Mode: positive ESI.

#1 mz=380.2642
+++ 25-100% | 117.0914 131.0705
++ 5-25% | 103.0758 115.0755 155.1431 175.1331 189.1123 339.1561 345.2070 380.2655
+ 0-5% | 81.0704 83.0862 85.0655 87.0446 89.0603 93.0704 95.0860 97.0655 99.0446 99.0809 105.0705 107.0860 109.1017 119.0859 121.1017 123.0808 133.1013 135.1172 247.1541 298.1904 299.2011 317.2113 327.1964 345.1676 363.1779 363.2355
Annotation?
C18H38NO7+; most likely C18H34O7 as [M+NH4]+. No structure assigned. Estimated probability 0.89. Retention 539 s.
Assigned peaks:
- 81.0704 C6H9+
- 89.0603 C4H9O2+
- 95.0860 C7H11+
- 103.0758 C5H11O2+
- 115.0755 C6H11O2+
- 117.0914 C6H13O2+
- 131.0705 C6H11O3+
- 155.1431 C10H19O+
- 175.1331 C9H19O3+
- 189.1123 C9H17O4+ loss of C9H21NO3
- 380.2655 C18H38NO7+ (precursor)

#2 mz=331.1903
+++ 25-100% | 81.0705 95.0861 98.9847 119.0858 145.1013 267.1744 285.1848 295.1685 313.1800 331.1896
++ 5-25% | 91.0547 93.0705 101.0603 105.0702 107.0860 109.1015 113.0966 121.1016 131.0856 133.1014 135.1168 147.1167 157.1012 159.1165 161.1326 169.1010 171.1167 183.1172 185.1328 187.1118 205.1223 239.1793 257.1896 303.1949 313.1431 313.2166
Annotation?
Composition C20H27O4+; not identified further. Estimated probability 1.00. Retention 542 s.
Assigned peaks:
- 81.0705 C6H9+
- 91.0547 C7H7+
- 93.0705 C7H9+
- 95.0861 C7H11+
- 101.0603 C5H9O2+
- 105.0702 C8H9+
- 107.0860 C8H11+
- 109.1015 C8H13+
- 113.0966 C7H13O+
- 119.0858 C9H11+
- 121.1016 C9H13+
- 131.0856 C10H11+
- 133.1014 C10H13+ loss of C10H14O4
- 135.1168 C10H15+ loss of C10H12O4
- 145.1013 C11H13+ loss of C9H14O4
- 147.1167 C11H15+ loss of C9H12O4
- 157.1012 C12H13+ loss of C8H14O4
- 159.1165 C12H15+ loss of C8H12O4
- 161.1326 C12H17+ loss of C8H10O4
- 169.1010 C13H13+ loss of C7H14O4
- 171.1167 C13H15+ loss of C7H12O4
- 183.1172 C14H15+ loss of C6H12O4
- 185.1328 C14H17+ loss of C6H10O4
- 187.1118 C13H15O+ loss of C7H12O3
- 205.1223 C13H17O2+ loss of C7H10O2
- 239.1793 C18H23+ loss of C2H4O4
- 267.1744 C19H23O+ loss of CH2O2 + H2O
- 285.1848 C19H25O2+ loss of CH2O2
- 313.1800 C20H25O3+ loss of H2O
- 331.1896 C20H27O4+ (precursor)

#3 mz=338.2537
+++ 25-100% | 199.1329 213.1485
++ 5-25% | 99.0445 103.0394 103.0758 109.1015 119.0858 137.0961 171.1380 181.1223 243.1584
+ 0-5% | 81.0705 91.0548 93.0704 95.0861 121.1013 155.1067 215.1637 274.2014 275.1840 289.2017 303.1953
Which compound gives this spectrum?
C16H36NO6+; most likely C16H32O6 as [M+NH4]+. No structure assigned. Much of the strong signal is not assigned to this ion. Retention 542 s.

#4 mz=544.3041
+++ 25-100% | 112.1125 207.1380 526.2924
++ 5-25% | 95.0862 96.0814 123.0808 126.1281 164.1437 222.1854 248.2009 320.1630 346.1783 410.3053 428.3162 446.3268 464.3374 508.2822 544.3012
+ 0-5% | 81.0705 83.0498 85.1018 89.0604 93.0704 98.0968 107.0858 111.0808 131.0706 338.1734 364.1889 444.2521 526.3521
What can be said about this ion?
Tentative formulas, best first: C27H47NO8P+ (94% of fragment height). If right, neutral C27H46NO8P, [M+H]+. If C27H47NO8P+: assigned ions: 526.2924 C27H45NO7P+, 508.2822 C27H43NO6P+, 464.3374 C27H46NO5+, 446.3268 C27H44NO4+, 444.2521 C22H39NO6P+, 346.1783 C16H29NO5P+, 338.1734 C14H29NO6P+, 320.1630 C14H27NO5P+, 248.2009 C16H26NO+, 222.1854 C14H24NO+, 207.1380 C13H19O2+, 164.1437 C11H18N+, 126.1281 C8H16N+, 123.0808 C8H11O+, 112.1125 C7H14N+, 96.0814 C6H10N+, 95.0862 C7H11+. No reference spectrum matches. Retention 544 s.

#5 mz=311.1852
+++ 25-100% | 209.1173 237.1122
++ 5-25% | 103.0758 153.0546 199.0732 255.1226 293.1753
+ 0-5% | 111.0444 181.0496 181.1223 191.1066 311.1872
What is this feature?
C17H27O5+; most likely C17H26O5 as [M+H]+. No structure assigned. Estimated probability 0.83. Retention 545 s.
Assigned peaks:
- 103.0758 C5H11O2+
- 111.0444 C6H7O2+
- 153.0546 C8H9O3+ loss of C9H18O2
- 181.0496 C9H9O4+ loss of C8H18O
- 191.1066 C12H15O2+ loss of C5H12O3
- 209.1173 C12H17O3+ loss of C5H10O2
- 237.1122 C13H17O4+ loss of C4H10O
- 255.1226 C13H19O5+ loss of C4H8
- 293.1753 C17H25O4+ loss of H2O
- 311.1872 C17H27O5+ (precursor)

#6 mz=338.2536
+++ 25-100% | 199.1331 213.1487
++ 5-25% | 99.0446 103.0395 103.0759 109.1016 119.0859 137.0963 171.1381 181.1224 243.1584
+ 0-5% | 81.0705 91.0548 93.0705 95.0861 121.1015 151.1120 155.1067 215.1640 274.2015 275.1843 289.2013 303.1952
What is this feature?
C16H36NO6+; most likely C16H32O6 as [M+NH4]+. No structure assigned. Much of the strong signal is not assigned to this ion. Retention 548 s.

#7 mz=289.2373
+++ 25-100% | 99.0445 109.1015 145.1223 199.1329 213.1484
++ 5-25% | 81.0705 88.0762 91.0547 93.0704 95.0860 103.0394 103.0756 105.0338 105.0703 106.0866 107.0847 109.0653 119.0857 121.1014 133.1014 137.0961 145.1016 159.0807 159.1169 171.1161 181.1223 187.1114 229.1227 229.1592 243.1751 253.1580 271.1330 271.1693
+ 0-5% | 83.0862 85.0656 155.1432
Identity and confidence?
Tentative composition C16H33O4+. Retention 550 s.

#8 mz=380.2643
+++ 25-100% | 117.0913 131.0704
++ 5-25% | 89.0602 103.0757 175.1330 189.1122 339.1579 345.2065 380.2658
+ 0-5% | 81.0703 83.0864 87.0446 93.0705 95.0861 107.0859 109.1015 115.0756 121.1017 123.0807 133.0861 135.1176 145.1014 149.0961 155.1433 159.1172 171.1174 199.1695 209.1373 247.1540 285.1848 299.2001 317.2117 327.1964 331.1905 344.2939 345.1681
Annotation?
C18H38NO7+; most likely C18H34O7 as [M+NH4]+. No structure assigned. Estimated probability 0.88. Retention 551 s.
Assigned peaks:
- 81.0703 C6H9+
- 83.0864 C6H11+
- 89.0602 C4H9O2+
- 93.0705 C7H9+
- 95.0861 C7H11+
- 103.0757 C5H11O2+
- 107.0859 C8H11+
- 109.1015 C8H13+
- 115.0756 C6H11O2+
- 117.0913 C6H13O2+
- 131.0704 C6H11O3+
- 155.1433 C10H19O+
- 175.1330 C9H19O3+
- 189.1122 C9H17O4+ loss of C9H21NO3
- 380.2658 C18H38NO7+ (precursor)

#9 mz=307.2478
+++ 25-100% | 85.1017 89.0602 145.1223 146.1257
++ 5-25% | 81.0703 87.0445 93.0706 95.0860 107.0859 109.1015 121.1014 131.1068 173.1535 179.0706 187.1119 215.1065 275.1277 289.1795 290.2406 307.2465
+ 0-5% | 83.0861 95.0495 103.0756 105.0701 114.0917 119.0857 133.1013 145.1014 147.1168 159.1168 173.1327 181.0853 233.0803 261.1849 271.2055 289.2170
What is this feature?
C16H35O5+; most likely C16H34O5 as [M+H]+. No structure assigned. A better scan would help confirm this. Estimated probability 0.84. Retention 553 s.
Possible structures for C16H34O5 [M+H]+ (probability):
- CCCCCCCCOCCOCCOCCOCCO (34%)
- something else (66%)
Assigned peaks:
- 81.0703 C6H9+
- 85.1017 C6H13+
- 87.0445 C4H7O2+
- 89.0602 C4H9O2+
- 93.0706 C7H9+
- 95.0495 C6H7O+
- 95.0860 C7H11+
- 103.0756 C5H11O2+
- 105.0701 C8H9+
- 107.0859 C8H11+
- 109.1015 C8H13+ loss of C8H22O5
- 119.0857 C9H11+ loss of C7H24O5
- 121.1014 C9H13+ loss of C7H22O5
- 131.1068 C7H15O2+ loss of C9H20O3
- 133.1013 C10H13+ loss of C6H22O5
- 145.1014 C11H13+ loss of C5H22O5
- 145.1223 C8H17O2+ loss of C8H18O3
- 147.1168 C11H15+ loss of C5H20O5
- 173.1535 C10H21O2+ loss of C6H14O3
- 307.2465 C16H35O5+ (precursor)

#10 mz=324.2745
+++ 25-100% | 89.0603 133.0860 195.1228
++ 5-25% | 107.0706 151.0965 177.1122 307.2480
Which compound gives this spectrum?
Likely CCCCCCCCOCCOCCOCCOCCO (C16H34O5, [M+NH4]+). Estimated probability 0.72. Retention 561 s.
Possible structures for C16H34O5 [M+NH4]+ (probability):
- CCCCCCCCOCCOCCOCCOCCO (72%)
- something else (28%)
Assigned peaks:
- 89.0603 C4H9O2+
- 107.0706 C4H11O3+
- 133.0860 C6H13O3+ loss of C10H25NO2
- 151.0965 C6H15O4+ loss of C10H23NO
- 177.1122 C8H17O4+ loss of C8H21NO
- 195.1228 C8H19O5+ loss of C8H19N
- 307.2480 C16H35O5+ loss of NH3

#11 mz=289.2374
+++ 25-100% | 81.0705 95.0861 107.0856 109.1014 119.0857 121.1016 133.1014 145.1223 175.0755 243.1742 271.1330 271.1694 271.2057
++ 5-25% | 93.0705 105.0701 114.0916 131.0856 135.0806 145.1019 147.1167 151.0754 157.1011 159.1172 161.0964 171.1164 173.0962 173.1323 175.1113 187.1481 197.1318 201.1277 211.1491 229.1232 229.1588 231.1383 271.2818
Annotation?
Tentative composition C16H33O4+. Retention 562 s.

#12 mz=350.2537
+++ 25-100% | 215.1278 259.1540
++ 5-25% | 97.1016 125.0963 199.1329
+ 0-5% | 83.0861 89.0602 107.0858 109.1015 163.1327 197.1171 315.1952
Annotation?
Composition C17H36NO6+; not identified further. Much of the strong signal is not assigned to this ion. Retention 563 s.

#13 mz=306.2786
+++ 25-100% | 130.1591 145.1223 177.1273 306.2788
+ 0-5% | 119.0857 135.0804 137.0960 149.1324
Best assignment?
C20H36NO+; most likely C20H35NO as [M+H]+. No structure assigned. Class: Benzene and substituted derivatives. Estimated probability 0.77. Retention 564 s.
Possible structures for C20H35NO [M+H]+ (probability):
- 2-tert-butyl-6-[(dibutylamino)methyl]-4-methylphenol, CCCCN(CCCC)Cc1cc(C)cc(C(C)(C)C)c1O (34%)
- 2-tert-butyl-4-[(dibutylamino)methyl]-6-methylphenol, CCCCN(CCCC)Cc1cc(C)c(O)c(C(C)(C)C)c1 (4%)
- something else (62%)
Assigned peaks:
- 130.1591 C8H20N+ loss of C12H16O
- 137.0960 C9H13O+ loss of C11H23N
- 177.1273 C12H17O+ loss of C8H19N
- 306.2788 C20H36NO+ (precursor)

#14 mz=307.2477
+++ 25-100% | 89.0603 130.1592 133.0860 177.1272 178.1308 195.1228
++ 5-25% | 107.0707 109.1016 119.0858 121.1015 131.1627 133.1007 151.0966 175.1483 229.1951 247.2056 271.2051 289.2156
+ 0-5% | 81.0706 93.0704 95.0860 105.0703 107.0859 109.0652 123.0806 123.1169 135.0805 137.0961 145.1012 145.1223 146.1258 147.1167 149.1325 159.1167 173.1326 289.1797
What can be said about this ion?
C16H35O5+; most likely C16H34O5 as [M+H]+. No structure assigned. Retention 567 s.

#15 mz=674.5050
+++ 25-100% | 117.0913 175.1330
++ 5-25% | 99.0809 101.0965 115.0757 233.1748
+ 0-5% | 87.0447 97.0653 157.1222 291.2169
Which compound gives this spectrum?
Likely PPG (11), CC(O)COC(C)COC(C)COC(C)COC(C)COC(C)COC(C)COC(C)COC(C)COC(C)COC(C)CO (C33H68O12, [M+NH4]+). Class: Organooxygen compounds. Estimated probability 0.71. Retention 571 s.
Possible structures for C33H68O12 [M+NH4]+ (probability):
- PPG (11), CC(O)COC(C)COC(C)COC(C)COC(C)COC(C)COC(C)COC(C)COC(C)COC(C)COC(C)CO (71%)
- something else (29%)
Assigned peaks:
- 99.0809 C6H11O+
- 101.0965 C6H13O+
- 115.0757 C6H11O2+
- 117.0913 C6H13O2+
- 175.1330 C9H19O3+
- 233.1748 C12H25O4+

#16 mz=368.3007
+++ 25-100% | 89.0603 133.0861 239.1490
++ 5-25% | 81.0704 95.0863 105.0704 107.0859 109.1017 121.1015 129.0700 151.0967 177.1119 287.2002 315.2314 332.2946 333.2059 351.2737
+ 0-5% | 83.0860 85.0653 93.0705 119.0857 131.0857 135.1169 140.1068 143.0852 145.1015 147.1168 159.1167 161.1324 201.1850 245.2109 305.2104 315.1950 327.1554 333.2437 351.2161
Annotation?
Tentatively 3,6,9,12,15-Pentaoxatricosan-1-ol, CCCCCCCCOCCOCCOCCOCCOCCO or a related isomer (C18H38O6, [M+NH4]+). Class: Organooxygen compounds. Estimated probability 0.50. Retention 571 s.
Possible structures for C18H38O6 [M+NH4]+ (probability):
- 3,6,9,12,15-Pentaoxatricosan-1-ol, CCCCCCCCOCCOCCOCCOCCOCCO (37%)
- CCC(C)CCCCOCCOCCOCCOCCOCCO (3%)
- something else (60%)
Assigned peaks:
- 81.0704 C6H9+
- 89.0603 C4H9O2+
- 93.0705 C7H9+
- 95.0863 C7H11+
- 105.0704 C8H9+
- 107.0859 C8H11+
- 109.1017 C8H13+
- 119.0857 C9H11+
- 121.1015 C9H13+
- 129.0700 C10H9+
- 133.0861 C6H13O3+
- 135.1169 C10H15+
- 145.1015 C11H13+
- 151.0967 C6H15O4+
- 177.1119 C8H17O4+ loss of C10H25NO2
- 201.1850 C12H25O2+ loss of C6H17NO4
- 239.1490 C10H23O6+ loss of C8H19N

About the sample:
Source given for the study: environmental samples
Instrument: Q Exactive
Preparation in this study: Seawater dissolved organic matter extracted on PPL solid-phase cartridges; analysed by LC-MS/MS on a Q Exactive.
Run details: material: seawater dissolved organic matter (PPL extract); extract: PPL solid phase extraction; setting: coastal survey (SMART)
Dataset: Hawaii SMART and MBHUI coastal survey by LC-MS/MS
